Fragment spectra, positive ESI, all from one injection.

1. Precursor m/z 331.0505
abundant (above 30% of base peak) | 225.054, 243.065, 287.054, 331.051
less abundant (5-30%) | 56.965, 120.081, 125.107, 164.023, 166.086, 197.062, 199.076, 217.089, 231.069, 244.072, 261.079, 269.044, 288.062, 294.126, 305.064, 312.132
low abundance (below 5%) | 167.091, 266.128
Reads as metal adduct ion. Confidence 0.50. It comes off at 29 s.

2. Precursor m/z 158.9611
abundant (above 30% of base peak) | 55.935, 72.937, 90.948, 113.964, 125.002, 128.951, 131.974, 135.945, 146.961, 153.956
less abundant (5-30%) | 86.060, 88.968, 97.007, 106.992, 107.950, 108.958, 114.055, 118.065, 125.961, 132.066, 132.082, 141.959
Reads as inorganic or metal-containing ion. Confidence 0.80. It comes off at 38 s.

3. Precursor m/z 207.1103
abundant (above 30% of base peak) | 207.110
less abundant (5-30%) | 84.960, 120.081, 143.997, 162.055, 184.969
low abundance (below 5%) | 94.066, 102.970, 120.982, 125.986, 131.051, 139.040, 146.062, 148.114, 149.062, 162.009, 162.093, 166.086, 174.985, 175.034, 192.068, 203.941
Best ion formula, uncertain: C9H16N2NaO2+. This ion alone may not settle the call. It comes off at 36 s.

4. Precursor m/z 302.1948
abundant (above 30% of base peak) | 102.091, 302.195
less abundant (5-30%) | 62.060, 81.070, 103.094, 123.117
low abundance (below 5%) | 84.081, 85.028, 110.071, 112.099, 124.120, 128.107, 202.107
Tentatively CC1(C)CC(OC(=O)CCC(=O)O)CC(C)(C)N1CCO (C15H27NO5, [M+H]+). Confidence 0.65. It comes off at 30 s.
Ranked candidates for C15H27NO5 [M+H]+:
- 0.65 CC1(C)CC(OC(=O)CCC(=O)O)CC(C)(C)N1CCO
- 0.05 CC1(C)CC(O)CC(C)(C)N1CCOC(=O)CCC(=O)O
- 0.04 CCON1C(C)(C)CC(OC(=O)CCC(=O)O)CC1(C)C
- 0.03 CC(O)N1C(C)(C)CC(OC(=O)CCC(=O)O)CC1(C)C
- 0.23 not listed
Peaks:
- 62.060 C2H8NO+
- 81.070 C6H9+
- 102.091 C5H12NO+
- 123.117 C9H15+ (C6H13NO5 lost)
- 202.107 C9H16NO4+ (C6H12O lost)
- 302.195 C15H28NO5+ (precursor)

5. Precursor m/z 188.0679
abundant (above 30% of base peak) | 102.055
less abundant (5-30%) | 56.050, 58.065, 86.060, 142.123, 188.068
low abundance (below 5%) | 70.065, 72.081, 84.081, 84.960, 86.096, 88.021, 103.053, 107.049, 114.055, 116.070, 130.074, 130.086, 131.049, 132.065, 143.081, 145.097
Likely Phenylalanine, NC(Cc1ccccc1)C(=O)O (C9H11NO2, [M+Na]+). This ion alone may not settle the call. Confidence 0.77. It comes off at 27 s.
Peaks:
- 56.050 C3H6N+ (C6H5NaO2 lost)
- 58.065 C3H8N+ (C6H3NaO2 lost)
- 86.060 C4H8NO+ (C5H3NaO lost)
- 102.055 C4H8NO2+ (C5H3Na lost)
- 188.068 C9H11NNaO2+ (precursor)

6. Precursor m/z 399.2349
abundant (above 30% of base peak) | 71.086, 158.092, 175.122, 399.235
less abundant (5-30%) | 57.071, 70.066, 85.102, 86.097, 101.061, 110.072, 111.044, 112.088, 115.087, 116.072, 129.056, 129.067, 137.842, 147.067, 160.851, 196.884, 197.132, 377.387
Tentatively Pyroglutamylisoleucylarginine, CCC(C)C(NC(=O)C1CCC(=O)N1)C(=O)NC(CCCN=C(N)N)C(=O)O or a related isomer (C17H30N6O5, [M+H]+). Confidence 0.70. It comes off at 37 s.
Ranked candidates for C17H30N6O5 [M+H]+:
- 0.14 Pyroglutamylisoleucylarginine, CCC(C)C(NC(=O)C1CCC(=O)N1)C(=O)NC(CCCN=C(N)N)C(=O)O
- 0.08 CC(C)CC(NC(=O)C1CCC(=O)N1)C(=O)NC(CCCN=C(N)N)C(=O)O
- 0.78 not listed
Peaks:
- 57.071 C4H9+
- 70.066 C4H8N+
- 71.086 C5H11+
- 85.102 C6H13+
- 86.097 C5H12N+
- 101.061 C5H9O2+
- 110.072 C5H8N3+
- 111.044 C6H7O2+
- 115.087 C5H11N2O+
- 116.072 C5H10NO2+
- 129.056 C9H7N+•
- 147.067 C7H7N4+
- 158.092 C6H12N3O2+
- 399.235 C17H31N6O5+ (precursor)

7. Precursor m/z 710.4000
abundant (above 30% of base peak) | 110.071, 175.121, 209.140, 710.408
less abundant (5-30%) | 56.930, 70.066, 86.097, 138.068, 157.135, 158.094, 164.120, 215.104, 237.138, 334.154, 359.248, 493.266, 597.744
Fragments with one fitting formula: 157.135 C8H17N2O+, 86.097 C5H12N+, 70.066 C4H8N+. No formula scored well. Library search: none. It comes off at 28 s.

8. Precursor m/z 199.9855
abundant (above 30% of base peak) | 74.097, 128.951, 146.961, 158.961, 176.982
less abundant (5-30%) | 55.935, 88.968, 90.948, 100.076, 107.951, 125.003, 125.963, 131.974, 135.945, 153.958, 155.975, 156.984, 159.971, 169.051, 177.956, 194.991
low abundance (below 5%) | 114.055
Reads as inorganic or metal-containing ion. A better scan would help confirm this. Confidence 0.76. It comes off at 35 s.

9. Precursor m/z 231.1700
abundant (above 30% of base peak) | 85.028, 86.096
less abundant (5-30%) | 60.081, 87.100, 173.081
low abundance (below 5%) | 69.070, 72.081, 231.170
C11H23N2O3+; most likely C11H22N2O3 as [M+H]+. No structure assigned. Likely class: Carboxylic acids and derivatives. Confidence 0.95. It comes off at 36 s.
Ranked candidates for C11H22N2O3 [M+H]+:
- 0.11 H-Ile-Val-OH, CCC(C)C(N)C(=O)NC(C(=O)O)C(C)C
- 0.05 Leucylvaline, CC(C)CC(N)C(=O)NC(C(=O)O)C(C)C
- 0.84 not listed
Peaks:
- 60.081 C3H10N+ (C8H13NO3 lost)
- 69.070 C5H9+ (C6H14N2O3 lost)
- 85.028 C4H5O2+ (C7H18N2O lost)
- 86.096 C5H12N+ (C6H11NO3 lost)
- 231.170 C11H23N2O3+ (precursor)

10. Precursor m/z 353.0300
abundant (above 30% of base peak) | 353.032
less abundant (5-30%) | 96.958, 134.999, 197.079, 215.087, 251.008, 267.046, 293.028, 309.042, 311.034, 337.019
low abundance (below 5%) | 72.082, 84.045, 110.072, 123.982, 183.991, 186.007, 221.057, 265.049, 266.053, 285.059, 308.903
Losses from the precursor: CO2 to 309.042. Fragments with one fitting formula: 84.045 C4H6NO+, 72.082 C4H10N+. No formula scored well. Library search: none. It comes off at 30 s.

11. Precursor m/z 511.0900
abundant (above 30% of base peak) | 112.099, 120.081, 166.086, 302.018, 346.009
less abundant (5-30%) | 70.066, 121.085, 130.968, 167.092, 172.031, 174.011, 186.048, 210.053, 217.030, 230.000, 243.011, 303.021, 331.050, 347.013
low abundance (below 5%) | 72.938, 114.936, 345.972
Fragments with one fitting formula: 120.081 C8H10N+, 70.066 C4H8N+. Often a marker: 120.081 (phenylalanine immonium); isomers are possible. No formula scored well. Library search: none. It comes off at 29 s.

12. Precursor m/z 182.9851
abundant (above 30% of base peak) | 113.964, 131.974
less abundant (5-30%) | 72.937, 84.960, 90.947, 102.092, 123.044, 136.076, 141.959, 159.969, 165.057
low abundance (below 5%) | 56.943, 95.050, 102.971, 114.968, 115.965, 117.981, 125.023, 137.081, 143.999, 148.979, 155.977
Reads as inorganic or metal-containing ion. Confidence 0.80. It comes off at 33 s.

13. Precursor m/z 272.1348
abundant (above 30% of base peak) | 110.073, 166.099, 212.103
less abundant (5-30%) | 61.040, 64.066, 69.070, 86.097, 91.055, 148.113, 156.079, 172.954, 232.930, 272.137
Best ion formula, uncertain: C10H18N5O4+. Confidence 0.71. It comes off at 37 s.
Peaks:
- 69.070 C5H9+
- 86.097 C5H12N+ (C5H6N4O4 lost)
- 91.055 C7H7+ (C3H11N5O4 lost)
- 212.103 C9H14N3O3+ (CH4N2O lost)
- 272.137 C10H18N5O4+ (precursor)

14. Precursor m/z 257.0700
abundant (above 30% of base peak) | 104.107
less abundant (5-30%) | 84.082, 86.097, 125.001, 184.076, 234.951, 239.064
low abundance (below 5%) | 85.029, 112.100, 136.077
Fragments with one fitting formula: 86.097 C5H12N+, 84.082 C5H10N+. Candidate ion formulas, none certain: C9H13N4O3S+ (score 0.25, explains 60%). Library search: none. It comes off at 31 s.

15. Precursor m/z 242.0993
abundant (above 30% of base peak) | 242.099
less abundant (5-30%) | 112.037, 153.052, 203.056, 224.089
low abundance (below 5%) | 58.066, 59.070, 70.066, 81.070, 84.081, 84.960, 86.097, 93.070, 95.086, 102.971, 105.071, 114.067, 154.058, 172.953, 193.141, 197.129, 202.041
Likely pantothenic acid, CC(C)(CO)C(O)C(=O)NCCC(=O)O (C9H17NO5, [M+Na]+). Likely class: Organooxygen compounds. Confidence 0.83. It comes off at 30 s.
Ranked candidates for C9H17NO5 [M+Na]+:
- 0.83 pantothenic acid, CC(C)(CO)C(O)C(=O)NCCC(=O)O
- 0.17 not listed
Peaks:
- 58.066 C3H8N+ (C6H9NaO5 lost)
- 70.066 C4H8N+ (C5H9NaO5 lost)
- 81.070 C6H9+ (C3H8NNaO5 lost)
- 84.081 C5H10N+ (C4H7NaO5 lost)
- 86.097 C5H12N+ (C4H5NaO5 lost)
- 93.070 C7H9+ (C2H8NNaO5 lost)
- 95.086 C7H11+ (C2H6NNaO5 lost)
- 105.071 C8H9+ (CH8NNaO5 lost)
- 112.037 C3H7NNaO2+ (C6H10O3 lost)
- 153.052 C6H10NaO3+ (C3H7NO2 lost)
- 224.089 C9H15NNaO4+ (H2O lost)
- 242.099 C9H17NNaO5+ (precursor)

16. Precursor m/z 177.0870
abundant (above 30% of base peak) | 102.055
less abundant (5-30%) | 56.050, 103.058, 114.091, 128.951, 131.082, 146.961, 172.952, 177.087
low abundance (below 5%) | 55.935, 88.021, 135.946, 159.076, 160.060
Likely Ethylenediaminediacetic acid, O=C(O)CNCCNCC(=O)O (C6H12N2O4, [M+H]+). Likely class: Carboxylic acids and derivatives. Confidence 0.70. It comes off at 30 s.
Ranked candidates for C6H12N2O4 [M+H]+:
- 0.70 Ethylenediaminediacetic acid, O=C(O)CNCCNCC(=O)O
- 0.11 2-[2-aminoethyl(carboxymethyl)amino]acetic acid, NCCN(CC(=O)O)CC(=O)O
- 0.19 not listed
Peaks:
- 56.050 C3H6N+ (C3H7NO4 lost)
- 102.055 C4H8NO2+ from *CCNCC(=O)O
- 131.082 C5H11N2O2+ (CH2O2 lost)
- 159.076 C6H11N2O3+ (H2O lost)
- 177.087 C6H13N2O4+ (precursor)

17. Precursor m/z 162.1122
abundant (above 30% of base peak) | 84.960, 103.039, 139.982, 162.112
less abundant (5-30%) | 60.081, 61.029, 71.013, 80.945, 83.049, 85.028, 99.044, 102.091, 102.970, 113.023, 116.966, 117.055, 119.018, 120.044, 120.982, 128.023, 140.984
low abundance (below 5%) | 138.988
Ion formula C7H16NO3+; adduct and structure open. It comes off at 38 s.

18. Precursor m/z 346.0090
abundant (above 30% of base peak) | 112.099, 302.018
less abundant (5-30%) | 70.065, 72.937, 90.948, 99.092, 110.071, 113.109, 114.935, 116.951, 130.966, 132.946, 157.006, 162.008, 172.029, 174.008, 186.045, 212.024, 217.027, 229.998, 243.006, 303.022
Losses from the precursor: CO2 to 302.018. Fragments with one fitting formula: 99.092 C5H11N2+, 70.065 C4H8N+. Often a marker: 70.065 (proline immonium); isomers are possible. No formula scored well. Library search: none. It comes off at 27 s.

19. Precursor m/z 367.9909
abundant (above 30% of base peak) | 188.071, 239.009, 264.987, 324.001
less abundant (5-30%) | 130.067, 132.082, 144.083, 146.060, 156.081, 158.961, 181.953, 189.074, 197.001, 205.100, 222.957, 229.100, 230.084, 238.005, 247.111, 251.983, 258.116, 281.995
Reads as metal adduct ion. A better scan would help confirm this. Confidence 0.76. It comes off at 35 s.

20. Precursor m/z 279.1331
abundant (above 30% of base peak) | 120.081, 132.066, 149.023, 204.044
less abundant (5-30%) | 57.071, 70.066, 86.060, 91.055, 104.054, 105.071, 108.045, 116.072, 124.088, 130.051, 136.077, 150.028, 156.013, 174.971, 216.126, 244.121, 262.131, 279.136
[M+H]+ of C14H18N2O4; probably NC(Cc1ccccc1)C(=O)N1CC(O)CC1C(=O)O or a near isomer. Likely class: Carboxylic acids and derivatives. Confidence 0.72. It comes off at 34 s.
Ranked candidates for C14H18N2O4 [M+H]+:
- 0.72 NC(Cc1ccccc1)C(=O)N1CC(O)CC1C(=O)O
- 0.28 not listed
Peaks:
- 57.071 C4H9+
- 70.066 C4H8N+
- 86.060 C4H8NO+ (C10H11NO3 lost)
- 91.055 C7H7+ (C7H12N2O4 lost)
- 105.071 C8H9+ (C6H10N2O4 lost)
- 108.045 C6H6NO+ (C8H13NO3 lost)
- 116.072 C5H10NO2+ (C9H9NO2 lost)
- 120.081 C8H10N+ (C6H9NO4 lost)
- 132.066 C5H10NO3+ (C9H9NO lost)
- 149.023 C8H5O3+ (C6H14N2O lost)
- 279.136 C14H19N2O4+ (precursor)

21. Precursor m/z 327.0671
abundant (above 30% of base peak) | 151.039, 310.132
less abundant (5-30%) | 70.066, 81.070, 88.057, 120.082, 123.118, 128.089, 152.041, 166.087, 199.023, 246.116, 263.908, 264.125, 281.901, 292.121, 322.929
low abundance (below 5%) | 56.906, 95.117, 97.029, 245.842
Fragments with one fitting formula: 166.087 C9H12NO2+, 120.082 C8H10N+, 81.070 C6H9+, 70.066 C4H8N+. Often a marker: 120.082 (phenylalanine immonium), 70.066 (proline immonium); isomers are possible. No formula scored well. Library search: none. It comes off at 36 s.

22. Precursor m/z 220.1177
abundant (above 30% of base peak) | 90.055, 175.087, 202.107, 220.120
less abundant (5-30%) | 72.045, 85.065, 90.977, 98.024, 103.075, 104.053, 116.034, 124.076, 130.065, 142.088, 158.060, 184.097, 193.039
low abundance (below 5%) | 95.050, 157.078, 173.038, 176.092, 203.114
Likely pantothenic acid, CC(C)(CO)C(O)C(=O)NCCC(=O)O (C9H17NO5, [M+H]+). Confidence 0.88. It comes off at 32 s.
Ranked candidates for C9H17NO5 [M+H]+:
- 0.88 pantothenic acid, CC(C)(CO)C(O)C(=O)NCCC(=O)O
- 0.12 not listed
Peaks:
- 72.045 C3H6NO+ (C6H12O4 lost)
- 85.065 C5H9O+ (C4H9NO4 lost)
- 90.055 C3H8NO2+ (C6H10O3 lost)
- 98.024 C4H4NO2+ (C5H14O3 lost)
- 103.075 C5H11O2+ from *C(O)C(C)(C)CO
- 116.034 C4H6NO3+ from *C(=O)NCCC(=O)O
- 124.076 C7H10NO+ (C2H8O4 lost)
- 130.065 C9H8N+ (H10O5 lost)
- 184.097 C9H14NO3+ (2 H2O lost)
- 202.107 C9H16NO4+ (H2O lost)
- 220.120 C9H18NO5+ (precursor)

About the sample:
Organism: Homo sapiens
Acquired on: Q Exactive
Preparation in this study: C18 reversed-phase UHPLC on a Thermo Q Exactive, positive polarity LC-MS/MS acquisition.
Material: blood plasma
Method: C18 RP-UHPLC, positive mode, Q Exactive
Title: ONR HumanStudy
Tags: Sleep
Accession: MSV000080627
